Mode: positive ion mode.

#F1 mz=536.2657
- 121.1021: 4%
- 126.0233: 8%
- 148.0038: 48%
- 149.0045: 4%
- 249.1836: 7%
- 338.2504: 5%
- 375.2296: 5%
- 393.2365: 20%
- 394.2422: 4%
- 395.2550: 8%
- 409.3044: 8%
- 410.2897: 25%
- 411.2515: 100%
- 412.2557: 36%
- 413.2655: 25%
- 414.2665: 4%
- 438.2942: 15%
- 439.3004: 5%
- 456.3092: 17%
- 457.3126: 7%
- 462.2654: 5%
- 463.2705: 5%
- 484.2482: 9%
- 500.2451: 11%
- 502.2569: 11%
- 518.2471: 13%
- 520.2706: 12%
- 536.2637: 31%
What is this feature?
Tentatively CC(CCC(=O)NCCS(=O)(=O)O)C1CCC2C3C(O)CC4CC(=O)CCC4(C)C3CC(O)C12C or a related isomer (C26H43NO7S, [M+Na]+). Class: Steroids and steroid derivatives. tR 4.6 min.
Peaks: 148.0038 = C2H7NNaO3S+; 395.2550 = C24H36NaO3+; 413.2655 = C24H38NaO4+; 456.3092 = C26H43NNaO4+ (SO3 lost); 462.2654 = C24H41NNaO4S+ (C2H2O3 lost); 536.2637 = C26H43NNaO7S+ (precursor)

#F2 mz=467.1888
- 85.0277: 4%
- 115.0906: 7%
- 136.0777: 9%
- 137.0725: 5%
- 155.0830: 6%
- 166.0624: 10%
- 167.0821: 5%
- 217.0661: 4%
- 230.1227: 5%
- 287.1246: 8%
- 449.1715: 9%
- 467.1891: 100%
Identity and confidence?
Tentative composition C21H32NaO10+. tR 2.7 min.

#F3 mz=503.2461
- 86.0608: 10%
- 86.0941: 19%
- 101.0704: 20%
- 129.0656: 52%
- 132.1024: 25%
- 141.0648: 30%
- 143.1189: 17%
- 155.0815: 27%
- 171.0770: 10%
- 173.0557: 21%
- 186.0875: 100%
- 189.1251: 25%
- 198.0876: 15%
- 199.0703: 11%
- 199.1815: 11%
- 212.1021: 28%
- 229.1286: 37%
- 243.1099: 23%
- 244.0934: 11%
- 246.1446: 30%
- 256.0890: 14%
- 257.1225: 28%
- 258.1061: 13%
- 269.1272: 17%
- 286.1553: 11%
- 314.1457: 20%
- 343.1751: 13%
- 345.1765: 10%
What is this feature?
Low-mass fragments fit 132.1024 C6H14NO2+, 129.0656 C5H9N2O2+, 101.0704 C4H9N2O+, 86.0608 C4H8NO+. No confident formula. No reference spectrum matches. tR 2.6 min.

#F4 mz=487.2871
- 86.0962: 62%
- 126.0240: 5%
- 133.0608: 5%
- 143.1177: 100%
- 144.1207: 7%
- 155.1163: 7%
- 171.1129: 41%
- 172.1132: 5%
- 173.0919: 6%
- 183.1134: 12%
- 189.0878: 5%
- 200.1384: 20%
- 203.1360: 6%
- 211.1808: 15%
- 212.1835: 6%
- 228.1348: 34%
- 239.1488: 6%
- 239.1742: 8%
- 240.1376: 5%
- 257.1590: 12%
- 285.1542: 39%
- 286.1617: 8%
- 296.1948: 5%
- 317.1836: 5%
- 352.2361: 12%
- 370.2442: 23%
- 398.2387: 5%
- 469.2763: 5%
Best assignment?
C21H39N6O7+; most likely C21H38N6O7 as [M+H]+. No structure assigned. Class: Polypeptides. tR 3.1 min.
Peaks: 86.0962 = C5H12N+; 133.0608 = C4H9N2O3+; 143.1177 = C7H15N2O+; 171.1129 = C8H15N2O2+; 173.0919 = C7H13N2O3+; 183.1134 = C9H15N2O2+; 200.1384 = C9H18N3O2+; 211.1808 = C12H23N2O+; 228.1348 = C10H18N3O3+; 239.1742 = C13H23N2O2+; 240.1376 = C16H18NO+; 257.1590 = C11H21N4O3+; 285.1542 = C12H21N4O4+; 286.1617 = C9H24N3O7+; 370.2442 = C17H32N5O4+; 398.2387 = C18H32N5O5+ (C3H7NO2 lost); 469.2763 = C21H37N6O6+ (H2O lost)

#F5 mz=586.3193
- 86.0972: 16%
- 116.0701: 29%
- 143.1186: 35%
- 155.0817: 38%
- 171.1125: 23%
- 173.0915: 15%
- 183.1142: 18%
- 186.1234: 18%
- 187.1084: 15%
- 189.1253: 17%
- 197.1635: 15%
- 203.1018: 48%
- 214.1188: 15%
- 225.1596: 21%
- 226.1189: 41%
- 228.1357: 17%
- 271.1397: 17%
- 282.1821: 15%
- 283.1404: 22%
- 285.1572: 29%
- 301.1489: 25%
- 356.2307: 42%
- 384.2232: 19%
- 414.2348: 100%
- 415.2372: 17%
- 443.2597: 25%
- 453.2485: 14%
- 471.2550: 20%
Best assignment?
C25H44N7O9+; most likely C25H43N7O9 as [M+H]+. No structure assigned. tR 3.1 min.
Peaks: 86.0972 = C5H12N+; 116.0701 = C5H10NO2+; 143.1186 = C7H15N2O+; 155.0817 = C7H11N2O2+; 171.1125 = C8H15N2O2+; 173.0915 = C7H13N2O3+; 186.1234 = C8H16N3O2+; 187.1084 = C8H15N2O3+; 189.1253 = C11H15N3+•; 203.1018 = C8H15N2O4+; 214.1188 = C9H16N3O3+; 225.1596 = C12H21N2O2+; 226.1189 = C10H16N3O3+; 283.1404 = C12H19N4O4+; 414.2348 = C18H32N5O6+; 443.2597 = C19H35N6O6+; 471.2550 = C20H35N6O7+

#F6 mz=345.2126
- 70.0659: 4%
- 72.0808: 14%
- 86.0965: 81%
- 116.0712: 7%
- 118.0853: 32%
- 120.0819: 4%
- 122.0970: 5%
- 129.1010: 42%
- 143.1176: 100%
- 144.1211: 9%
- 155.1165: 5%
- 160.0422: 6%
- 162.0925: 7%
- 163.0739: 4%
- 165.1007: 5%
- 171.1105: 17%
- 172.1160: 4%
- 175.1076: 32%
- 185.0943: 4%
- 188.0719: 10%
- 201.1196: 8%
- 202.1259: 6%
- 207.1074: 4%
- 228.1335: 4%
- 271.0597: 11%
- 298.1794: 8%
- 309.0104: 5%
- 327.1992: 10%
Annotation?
Low-mass fragments fit 118.0853 C5H12NO2+, 116.0712 C5H10NO2+, 86.0965 C5H12N+, 72.0808 C4H10N+. Possible markers: 86.0965 (leucine or isoleucine immonium). No confident formula. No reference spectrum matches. tR 3.0 min.

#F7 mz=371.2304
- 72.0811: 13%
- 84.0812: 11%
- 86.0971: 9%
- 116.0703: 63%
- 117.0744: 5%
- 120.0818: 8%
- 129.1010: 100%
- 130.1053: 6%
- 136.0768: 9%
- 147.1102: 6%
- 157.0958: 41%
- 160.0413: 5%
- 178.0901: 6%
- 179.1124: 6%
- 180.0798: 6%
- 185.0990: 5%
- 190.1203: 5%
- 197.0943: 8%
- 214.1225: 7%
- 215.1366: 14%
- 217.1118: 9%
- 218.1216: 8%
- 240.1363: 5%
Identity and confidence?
Low-mass fragments fit 116.0703 C5H10NO2+, 86.0971 C5H12N+, 84.0812 C5H10N+, 72.0811 C4H10N+. No confident formula. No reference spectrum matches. tR 2.9 min.

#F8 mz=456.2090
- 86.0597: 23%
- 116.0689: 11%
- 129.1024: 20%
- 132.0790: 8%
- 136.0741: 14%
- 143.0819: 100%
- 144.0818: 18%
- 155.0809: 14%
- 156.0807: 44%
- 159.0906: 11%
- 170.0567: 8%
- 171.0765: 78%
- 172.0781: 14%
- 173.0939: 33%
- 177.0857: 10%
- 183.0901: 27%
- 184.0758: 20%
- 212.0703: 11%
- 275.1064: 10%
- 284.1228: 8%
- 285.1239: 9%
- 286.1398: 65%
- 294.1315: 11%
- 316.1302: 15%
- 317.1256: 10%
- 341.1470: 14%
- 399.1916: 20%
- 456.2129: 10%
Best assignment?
Low-mass fragments fit 159.0906 C10H11N2+, 156.0807 C11H10N+, 129.1024 C6H13N2O+, 86.0597 C4H8NO+. No confident formula. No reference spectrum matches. tR 0.5 min.

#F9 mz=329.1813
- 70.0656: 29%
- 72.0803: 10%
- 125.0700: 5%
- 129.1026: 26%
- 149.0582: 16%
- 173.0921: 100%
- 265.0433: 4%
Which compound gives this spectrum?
Tentative composition C14H25N4O5+. This scan alone may not settle the call. tR 0.9 min.
Chance of each structure for C14H24N4O5 [M+H]+: CC(C)C(NC(=O)CN)C(=O)NCC(=O)N1CCCC1C(=O)O (in silico) 0.11; something else 0.89
Peaks: 70.0656 = C4H8N+; 72.0803 = C4H10N+; 125.0700 = C6H9N2O+; 129.1026 = C6H13N2O+; 149.0582 = C7H7N3O+•; 173.0921 = C7H13N2O3+

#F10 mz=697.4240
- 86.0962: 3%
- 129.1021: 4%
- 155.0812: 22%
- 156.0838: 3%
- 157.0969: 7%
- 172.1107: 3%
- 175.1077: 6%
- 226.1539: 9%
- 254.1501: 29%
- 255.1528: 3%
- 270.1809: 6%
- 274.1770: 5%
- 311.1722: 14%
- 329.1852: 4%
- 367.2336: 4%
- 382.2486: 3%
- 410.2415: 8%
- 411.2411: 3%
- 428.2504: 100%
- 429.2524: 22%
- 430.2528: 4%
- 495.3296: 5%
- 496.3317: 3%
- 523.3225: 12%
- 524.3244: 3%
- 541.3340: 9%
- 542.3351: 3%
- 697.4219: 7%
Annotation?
Tentative composition C32H57N8O9+. tR 3.8 min.
Peaks: 129.1021 = C6H13N2O+; 155.0812 = C7H11N2O2+; 157.0969 = C7H13N2O2+; 175.1077 = C7H15N2O3+; 226.1539 = C11H20N3O2+; 254.1501 = C12H20N3O3+; 270.1809 = C13H24N3O3+; 428.2504 = C19H34N5O6+; 523.3225 = C25H43N6O6+; 697.4219 = C32H57N8O9+ (precursor)

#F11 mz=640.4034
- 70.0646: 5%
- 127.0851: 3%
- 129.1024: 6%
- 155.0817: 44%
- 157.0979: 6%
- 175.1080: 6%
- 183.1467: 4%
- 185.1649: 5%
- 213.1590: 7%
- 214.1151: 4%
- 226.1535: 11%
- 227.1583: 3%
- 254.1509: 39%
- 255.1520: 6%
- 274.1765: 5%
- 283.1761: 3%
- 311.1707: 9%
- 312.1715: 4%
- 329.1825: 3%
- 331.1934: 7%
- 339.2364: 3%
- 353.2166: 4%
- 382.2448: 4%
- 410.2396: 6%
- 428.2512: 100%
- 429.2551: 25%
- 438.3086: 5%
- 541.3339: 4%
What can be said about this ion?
C30H54N7O8+; most likely C30H53N7O8 as [M+H]+. No structure assigned. Class: Polypeptides. tR 3.6 min.
Peaks: 70.0646 = C4H8N+; 129.1024 = C6H13N2O+; 155.0817 = C7H11N2O2+; 157.0979 = C7H13N2O2+; 175.1080 = C7H15N2O3+; 185.1649 = C10H21N2O+; 213.1590 = C11H21N2O2+; 410.2396 = C19H32N5O5+; 428.2512 = C19H34N5O6+; 541.3339 = C25H45N6O7+ (C5H9NO lost)

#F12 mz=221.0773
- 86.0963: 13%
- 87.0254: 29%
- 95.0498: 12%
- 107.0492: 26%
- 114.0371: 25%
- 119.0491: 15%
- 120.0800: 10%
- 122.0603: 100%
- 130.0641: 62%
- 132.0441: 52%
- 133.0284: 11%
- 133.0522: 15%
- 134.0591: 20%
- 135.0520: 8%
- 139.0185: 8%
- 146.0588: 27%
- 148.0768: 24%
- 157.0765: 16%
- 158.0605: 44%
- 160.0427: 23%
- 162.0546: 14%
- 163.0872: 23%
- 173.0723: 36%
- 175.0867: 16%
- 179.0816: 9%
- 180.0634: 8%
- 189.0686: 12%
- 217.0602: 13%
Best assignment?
Low-mass fragments fit 130.0641 C9H8N+, 95.0498 C6H7O+. Possible markers: 130.0641 (indole methylene). No confident formula. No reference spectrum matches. tR 0.7 min.

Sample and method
Species: Acinonyx jubatus
MS platform: maXis
Preparation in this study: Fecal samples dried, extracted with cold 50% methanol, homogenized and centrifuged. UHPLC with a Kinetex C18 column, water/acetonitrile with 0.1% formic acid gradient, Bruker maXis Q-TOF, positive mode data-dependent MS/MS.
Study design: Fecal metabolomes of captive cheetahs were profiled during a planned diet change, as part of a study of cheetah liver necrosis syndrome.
Run details: extract: 50% methanol; material: feces; method: C18 UHPLC, maXis Q-TOF, positive mode; treatment: beef-only diet
Data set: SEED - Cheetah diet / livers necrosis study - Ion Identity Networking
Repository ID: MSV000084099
